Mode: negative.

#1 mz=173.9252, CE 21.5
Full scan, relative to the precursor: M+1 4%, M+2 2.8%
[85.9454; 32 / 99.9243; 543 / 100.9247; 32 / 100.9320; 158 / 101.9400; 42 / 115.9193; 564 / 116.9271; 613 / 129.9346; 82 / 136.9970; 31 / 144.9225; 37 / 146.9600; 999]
Reads as inorganic or metal-containing ion. Confidence 0.80. Elutes at 2440 s.

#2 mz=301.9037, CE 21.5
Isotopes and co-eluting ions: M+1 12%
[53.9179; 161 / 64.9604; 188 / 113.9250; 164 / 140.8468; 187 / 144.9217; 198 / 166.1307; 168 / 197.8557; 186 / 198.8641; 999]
Reads as inorganic or metal-containing ion. Confidence 0.80. Elutes at 2441 s.

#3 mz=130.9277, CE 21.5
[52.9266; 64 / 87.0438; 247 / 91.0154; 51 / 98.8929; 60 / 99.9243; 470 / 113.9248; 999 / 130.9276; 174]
Reads as inorganic or metal-containing ion. Confidence 0.80. Elutes at 2442 s.

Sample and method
Sample origin: Solanum lycopersicum
Acquired on: Thermo Q Exactive Plus Orbitrap
Preparation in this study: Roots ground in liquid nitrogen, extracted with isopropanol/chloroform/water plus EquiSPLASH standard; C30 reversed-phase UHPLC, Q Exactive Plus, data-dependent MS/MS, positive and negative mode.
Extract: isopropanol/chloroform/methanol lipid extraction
Treatment: hypoxia (48 h waterlogging)
Material: roots
Strain: Moneymaker
Method: C30 reversed phase, negative mode
Study: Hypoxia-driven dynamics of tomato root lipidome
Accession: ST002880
